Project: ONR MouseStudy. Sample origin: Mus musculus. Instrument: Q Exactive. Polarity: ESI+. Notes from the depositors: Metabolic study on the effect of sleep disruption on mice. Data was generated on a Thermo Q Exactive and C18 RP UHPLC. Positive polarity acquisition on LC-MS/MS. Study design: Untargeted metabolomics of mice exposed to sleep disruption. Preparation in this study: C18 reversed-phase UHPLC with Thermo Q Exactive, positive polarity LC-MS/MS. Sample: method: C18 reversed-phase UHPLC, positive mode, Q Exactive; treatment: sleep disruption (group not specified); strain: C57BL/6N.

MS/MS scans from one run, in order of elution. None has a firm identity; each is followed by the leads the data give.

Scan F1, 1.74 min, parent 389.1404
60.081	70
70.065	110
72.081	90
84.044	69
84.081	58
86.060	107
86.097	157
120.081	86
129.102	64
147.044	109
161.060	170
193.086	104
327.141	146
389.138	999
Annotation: Small ions: 120.081 C8H10N+, 86.097 C5H12N+, 86.060 C4H8NO+, 84.081 C5H10N+, 84.044 C4H6NO+, 72.081 C4H10N+, 70.065 C4H8N+, 60.081 C3H10N+.

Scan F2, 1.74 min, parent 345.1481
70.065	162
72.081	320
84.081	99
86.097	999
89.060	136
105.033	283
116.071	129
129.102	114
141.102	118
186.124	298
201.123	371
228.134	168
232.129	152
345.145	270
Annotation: Small ions: 116.071 C5H10NO2+, 89.060 C4H9O2+, 86.097 C5H12N+, 84.081 C5H10N+, 72.081 C4H10N+, 70.065 C4H8N+.

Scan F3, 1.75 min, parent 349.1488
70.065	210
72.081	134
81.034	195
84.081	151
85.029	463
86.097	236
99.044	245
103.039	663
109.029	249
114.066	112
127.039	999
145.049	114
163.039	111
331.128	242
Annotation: Small ions: 103.039 C4H7O3+, 86.097 C5H12N+, 85.029 C4H5O2+, 84.081 C5H10N+, 81.034 C5H5O+, 72.081 C4H10N+, 70.065 C4H8N+.

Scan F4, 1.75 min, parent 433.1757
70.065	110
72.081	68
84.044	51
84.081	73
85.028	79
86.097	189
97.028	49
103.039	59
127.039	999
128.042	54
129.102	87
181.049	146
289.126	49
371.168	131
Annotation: Small ions: 103.039 C4H7O3+, 86.097 C5H12N+, 85.028 C4H5O2+, 84.081 C5H10N+, 84.044 C4H6NO+, 72.081 C4H10N+, 70.065 C4H8N+.

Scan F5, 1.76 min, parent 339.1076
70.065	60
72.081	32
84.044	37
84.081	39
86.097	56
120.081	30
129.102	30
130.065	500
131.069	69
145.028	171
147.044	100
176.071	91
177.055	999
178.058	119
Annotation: Tentatively COc1cc(C=CC(=O)OC2C(O)OC(CO)C(O)C2O)ccc1O or a related isomer (C16H20O9, [M+H-H2O]+).
Fragment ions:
177.055 C10H9O3+ (C6H10O5 lost)
147.044 C9H7O2+ (C7H12O6 lost)
145.028 C9H5O2+ (C7H14O6 lost)

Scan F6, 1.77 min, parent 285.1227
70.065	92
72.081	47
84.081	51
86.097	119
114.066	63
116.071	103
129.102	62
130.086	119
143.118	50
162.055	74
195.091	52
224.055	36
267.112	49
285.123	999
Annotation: Best ion formula, uncertain: C16H17N2O3+. This scan alone may not settle the call.
Fragment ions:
285.123 C16H17N2O3+ (precursor)
267.112 C16H15N2O2+ (H2O lost)
195.091 C13H11N2+ (C3H6O3 lost)
162.055 C9H8NO2+ (C7H9NO lost)
130.086 C6H12NO2+ (C10H5NO lost)
116.071 C5H10NO2+ (C11H7NO lost)
84.081 C5H10N+
72.081 C4H10N+
70.065 C4H8N+

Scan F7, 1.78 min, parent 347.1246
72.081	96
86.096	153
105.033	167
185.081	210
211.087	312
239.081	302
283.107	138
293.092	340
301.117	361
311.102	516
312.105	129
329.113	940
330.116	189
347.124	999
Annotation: Best ion formula, uncertain: C17H19N2O6+.
Candidates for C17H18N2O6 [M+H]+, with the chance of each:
O=C(O)c1cc2c([nH]c3ccccc32)c(C(O)CC(O)C(O)CO)n1 (in silico) 0.11
not listed 0.89
Fragment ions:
347.124 C17H19N2O6+ (precursor)
329.113 C17H17N2O5+ (H2O lost)
311.102 C17H15N2O4+ (2 H2O lost)
301.117 C16H17N2O4+ (CH2O2 lost)
293.092 C17H13N2O3+ (3 H2O lost)
283.107 C16H15N2O3+ (CH2O2 + H2O lost)
239.081 C14H11N2O2+ (C3H8O4 lost)
211.087 C13H11N2O+ (C4H8O5 lost)
185.081 C9H13O4+ (C8H6N2O2 lost)
105.033 C7H5O+
86.096 C5H12N+
72.081 C4H10N+

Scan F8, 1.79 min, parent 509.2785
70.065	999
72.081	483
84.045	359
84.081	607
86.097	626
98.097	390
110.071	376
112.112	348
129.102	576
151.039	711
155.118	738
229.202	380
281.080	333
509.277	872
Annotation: Small ions: 112.112 C7H14N+, 98.097 C6H12N+, 86.097 C5H12N+, 84.081 C5H10N+, 84.045 C4H6NO+, 72.081 C4H10N+, 70.065 C4H8N+.

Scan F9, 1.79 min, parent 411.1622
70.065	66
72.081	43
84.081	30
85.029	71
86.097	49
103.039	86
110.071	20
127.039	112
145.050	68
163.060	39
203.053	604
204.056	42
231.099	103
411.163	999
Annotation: Precursor loses C6H12O6 to 231.099. Small ions: 103.039 C4H7O3+, 86.097 C5H12N+, 85.029 C4H5O2+, 84.081 C5H10N+, 72.081 C4H10N+, 70.065 C4H8N+.

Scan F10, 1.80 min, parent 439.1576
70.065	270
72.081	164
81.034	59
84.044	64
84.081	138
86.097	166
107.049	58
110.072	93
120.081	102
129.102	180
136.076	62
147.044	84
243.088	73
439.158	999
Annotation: Small ions: 120.081 C8H10N+, 86.097 C5H12N+, 84.081 C5H10N+, 84.044 C4H6NO+, 72.081 C4H10N+, 70.065 C4H8N+.

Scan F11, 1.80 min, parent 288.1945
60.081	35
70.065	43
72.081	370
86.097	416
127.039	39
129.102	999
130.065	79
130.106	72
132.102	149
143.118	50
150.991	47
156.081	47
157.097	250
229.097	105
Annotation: Small ions: 130.065 C9H8N+, 86.097 C5H12N+, 72.081 C4H10N+.

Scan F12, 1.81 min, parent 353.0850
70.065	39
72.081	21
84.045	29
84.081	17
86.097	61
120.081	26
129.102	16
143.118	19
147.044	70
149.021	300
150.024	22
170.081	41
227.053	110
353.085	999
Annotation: Small ions: 143.118 C7H15N2O+, 120.081 C8H10N+, 86.097 C5H12N+, 84.081 C5H10N+, 84.045 C4H6NO+, 72.081 C4H10N+, 70.065 C4H8N+. Ranked ion formulas (unconfirmed): C10H18N4O8P+ (score 0.21, explains 93%).

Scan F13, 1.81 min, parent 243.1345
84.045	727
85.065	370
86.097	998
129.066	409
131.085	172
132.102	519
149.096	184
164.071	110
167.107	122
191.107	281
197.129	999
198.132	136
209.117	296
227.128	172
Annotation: Best ion formula, uncertain: C11H19N2O4+. This scan alone may not settle the call.
Fragment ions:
197.129 C10H17N2O2+ (CH2O2 lost)
167.107 C10H15O2+ (CH4N2O2 lost)
164.071 C9H10NO2+ (C2H9NO2 lost)
149.096 C10H13O+ (CH6N2O3 lost)
132.102 C6H14NO2+ (C5H5NO2 lost)
131.085 C10H11+ (CH8N2O4 lost)
129.066 C5H9N2O2+ (C6H10O2 lost)
86.097 C5H12N+ (C6H7NO4 lost)
85.065 C5H9O+ (C6H10N2O3 lost)
84.045 C4H6NO+ (C7H13NO3 lost)

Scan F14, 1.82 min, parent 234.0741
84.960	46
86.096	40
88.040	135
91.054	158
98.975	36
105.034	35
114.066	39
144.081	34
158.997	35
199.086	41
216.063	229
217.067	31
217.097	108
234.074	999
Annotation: Best ion formula, uncertain: C10H13NNaO4+. This spectrum alone may not be enough to confirm it.
Fragment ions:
234.074 C10H13NNaO4+ (precursor)
216.063 C10H11NNaO3+ (H2O lost)
105.034 C7H5O+ (C3H8NNaO3 lost)
91.054 C7H7+ (C3H6NNaO4 lost)
88.040 C3H6NO2+ (C7H7NaO2 lost)

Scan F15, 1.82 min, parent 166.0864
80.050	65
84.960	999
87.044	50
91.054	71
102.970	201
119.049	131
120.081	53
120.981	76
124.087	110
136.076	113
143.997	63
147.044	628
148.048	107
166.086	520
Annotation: Best ion formula, uncertain: C9H12NO2+. Much of the strong signal is not assigned to this ion.

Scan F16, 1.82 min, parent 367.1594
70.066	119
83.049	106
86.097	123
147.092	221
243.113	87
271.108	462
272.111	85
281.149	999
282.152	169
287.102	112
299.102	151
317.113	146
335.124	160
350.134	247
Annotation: Best ion formula, uncertain: C16H23N4O6+. This scan alone may not settle the call.
Fragment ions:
350.134 C16H20N3O6+ (NH3 lost)
287.102 C15H15N2O4+ (CH8N2O2 lost)
281.149 C14H21N2O4+ (C2H2N2O2 lost)
271.108 C15H15N2O3+ (CH8N2O3 lost)
243.113 C14H15N2O2+ (C2H8N2O4 lost)
147.092 C9H11N2+
86.097 C5H12N+
83.049 C5H7O+
70.066 C4H8N+

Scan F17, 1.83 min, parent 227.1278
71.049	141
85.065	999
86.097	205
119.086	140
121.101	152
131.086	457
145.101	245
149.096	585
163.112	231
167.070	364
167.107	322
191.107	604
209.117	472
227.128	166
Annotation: Precursor loses H2O to 209.117, 2 H2O to 191.107, C2H4O2 to 167.107, CH2O2 + H2O to 163.112. Small ions: 121.101 C9H13+, 119.086 C9H11+, 86.097 C5H12N+, 85.065 C5H9O+, 71.049 C4H7O+.

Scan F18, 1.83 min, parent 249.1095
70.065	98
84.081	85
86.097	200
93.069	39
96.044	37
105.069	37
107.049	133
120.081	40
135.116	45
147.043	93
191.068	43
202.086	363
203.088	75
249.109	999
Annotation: Small ions: 135.116 C10H15+, 120.081 C8H10N+, 105.069 C8H9+, 93.069 C7H9+, 86.097 C5H12N+, 84.081 C5H10N+, 70.065 C4H8N+.

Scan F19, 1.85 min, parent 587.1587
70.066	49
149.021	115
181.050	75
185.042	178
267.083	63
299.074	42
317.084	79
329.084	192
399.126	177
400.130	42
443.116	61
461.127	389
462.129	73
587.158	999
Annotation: Small ions: 70.066 C4H8N+.

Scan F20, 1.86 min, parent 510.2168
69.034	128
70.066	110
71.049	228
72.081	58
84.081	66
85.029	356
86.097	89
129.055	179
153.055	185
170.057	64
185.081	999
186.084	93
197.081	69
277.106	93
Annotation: Tentatively COc1cc(OC2OC(CO)C(O)C(O)C2OC2OC(C)C(O)C(O)C2O)cc(OC)c1OC or a related isomer (C21H32O13, [M+NH4]+).
Fragment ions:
277.106 C15H17O5+
197.081 C10H13O4+
185.081 C9H13O4+
153.055 C8H9O3+
129.055 C6H9O3+
85.029 C4H5O2+
71.049 C4H7O+
69.034 C4H5O+

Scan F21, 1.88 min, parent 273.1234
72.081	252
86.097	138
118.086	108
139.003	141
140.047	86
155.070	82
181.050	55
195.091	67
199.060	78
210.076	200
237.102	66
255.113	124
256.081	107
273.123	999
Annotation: Ion C15H17N2O3+, likely [M+H]+ of C15H16N2O3; structure open. This scan alone may not settle the call.
Candidates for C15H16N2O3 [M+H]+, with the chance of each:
4-(9H-Pyrido[3,4-b]indol-1-yl)-1,2,4-butanetriol, OCC(O)CC(O)c1nccc2c1[nH]c1ccccc12 0.10
OCC(O)C(O)Cc1nccc2c1[nH]c1ccccc12 (in silico) 0.04
not listed 0.86
Fragment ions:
273.123 C15H17N2O3+ (precursor)
255.113 C15H15N2O2+ (H2O lost)
237.102 C15H13N2O+ (2 H2O lost)
195.091 C13H11N2+ (C2H6O3 lost)
155.070 C8H11O3+ (C7H6N2 lost)
140.047 C7H8O3+•
118.086 C5H12NO2+ (C10H5NO lost)
86.097 C5H12N+ (C10H5NO3 lost)
72.081 C4H10N+

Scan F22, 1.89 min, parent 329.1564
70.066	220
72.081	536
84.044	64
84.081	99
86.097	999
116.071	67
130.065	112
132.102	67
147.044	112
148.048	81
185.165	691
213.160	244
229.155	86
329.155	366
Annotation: Best ion formula, uncertain: C15H22N4NaO3+. Another ion of the same compound would help confirm this.
Fragment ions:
329.155 C15H22N4NaO3+ (precursor)
213.160 C11H21N2O2+ (C4HN2NaO lost)
148.048 C5H7N3NaO+ (C10H15NO2 lost)
147.044 C9H7O2+ (C6H15N4NaO lost)
132.102 C6H14NO2+ (C9H8N3NaO lost)
130.065 C9H8N+ (C6H14N3NaO3 lost)
116.071 C5H10NO2+
86.097 C5H12N+
84.081 C5H10N+
84.044 C4H6NO+
72.081 C4H10N+
70.066 C4H8N+

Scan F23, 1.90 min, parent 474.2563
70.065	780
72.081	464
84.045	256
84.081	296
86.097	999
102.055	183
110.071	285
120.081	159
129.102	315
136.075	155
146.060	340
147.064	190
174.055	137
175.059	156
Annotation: Ion C20H36N5O8+, likely [M+H]+ of C20H35N5O8; structure open. This scan alone may not settle the call.
Fragment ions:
174.055 C10H8NO2+
146.060 C9H8NO+
136.075 C8H10NO+
129.102 C6H13N2O+
120.081 C8H10N+
110.071 C5H8N3+
102.055 C4H8NO2+
86.097 C5H12N+
84.081 C5H10N+
84.045 C4H6NO+
72.081 C4H10N+
70.065 C4H8N+

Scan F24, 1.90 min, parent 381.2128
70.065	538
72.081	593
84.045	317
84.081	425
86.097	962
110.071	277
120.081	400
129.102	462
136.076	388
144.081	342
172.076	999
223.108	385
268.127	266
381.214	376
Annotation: Small ions: 144.081 C10H10N+, 136.076 C8H10NO+, 120.081 C8H10N+, 86.097 C5H12N+, 84.081 C5H10N+, 84.045 C4H6NO+, 72.081 C4H10N+, 70.065 C4H8N+. Ranked ion formulas (unconfirmed): C18H29N4O5+ (score 0.16, explains 92%).

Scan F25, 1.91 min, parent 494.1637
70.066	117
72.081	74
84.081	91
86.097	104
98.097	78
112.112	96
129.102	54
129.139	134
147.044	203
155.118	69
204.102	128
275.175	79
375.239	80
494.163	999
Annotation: Small ions: 129.139 C7H17N2+, 112.112 C7H14N+, 98.097 C6H12N+, 86.097 C5H12N+, 84.081 C5H10N+, 72.081 C4H10N+, 70.066 C4H8N+.

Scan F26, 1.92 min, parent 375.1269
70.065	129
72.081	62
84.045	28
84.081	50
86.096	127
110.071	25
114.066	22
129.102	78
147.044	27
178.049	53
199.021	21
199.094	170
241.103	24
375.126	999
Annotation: Precursor loses C6H8O6 to 199.094. Small ions: 114.066 C4H8N3O+, 86.096 C5H12N+, 84.081 C5H10N+, 84.045 C4H6NO+, 72.081 C4H10N+, 70.065 C4H8N+.

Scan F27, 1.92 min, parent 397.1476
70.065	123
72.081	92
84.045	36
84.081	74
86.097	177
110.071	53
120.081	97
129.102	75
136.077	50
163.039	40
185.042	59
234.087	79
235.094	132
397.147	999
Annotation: Precursor loses C6H10O5 to 235.094. Small ions: 136.077 C8H10NO+, 120.081 C8H10N+, 86.097 C5H12N+, 84.081 C5H10N+, 84.045 C4H6NO+, 72.081 C4H10N+, 70.065 C4H8N+.

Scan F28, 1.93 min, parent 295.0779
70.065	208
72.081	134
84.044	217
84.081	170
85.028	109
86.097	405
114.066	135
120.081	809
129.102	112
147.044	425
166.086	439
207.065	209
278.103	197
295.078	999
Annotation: Ion C10H19N2O4S2+, likely [M+H]+ of C10H18N2O4S2; structure open. This scan alone may not settle the call.
Candidates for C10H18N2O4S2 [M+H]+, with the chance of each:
CCC(C)C1=NC(C(=O)NCCS(=O)(=O)O)CS1 0.34
not listed 0.66
Fragment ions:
295.078 C10H19N2O4S2+ (precursor)
166.086 C9H12NO2+ (CH7NO2S2 lost)
147.044 C9H7O2+ (CH12N2O2S2 lost)
129.102 C6H13N2O+ (C4H6O3S2 lost)
120.081 C8H10N+ (C2H9NO4S2 lost)
86.097 C5H12N+
85.028 C4H5O2+
84.081 C5H10N+
84.044 C4H6NO+
72.081 C4H10N+
70.065 C4H8N+

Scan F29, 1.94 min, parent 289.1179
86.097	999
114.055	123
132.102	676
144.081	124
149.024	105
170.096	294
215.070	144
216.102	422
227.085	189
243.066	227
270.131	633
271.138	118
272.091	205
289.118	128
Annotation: Best ion formula, uncertain: C15H17N2O4+.
Fragment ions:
289.118 C15H17N2O4+ (precursor)
272.091 C15H14NO4+ (NH3 lost)
243.066 C14H11O4+ (CH6N2 lost)
216.102 C13H14NO2+ (C2H3NO2 lost)
215.070 C13H11O3+ (C2H6N2O lost)
170.096 C12H12N+ (C3H5NO4 lost)
149.024 C8H5O3+ (C7H12N2O lost)
144.081 C10H10N+ (C5H7NO4 lost)
114.055 C5H8NO2+ (C10H9NO2 lost)
86.097 C5H12N+
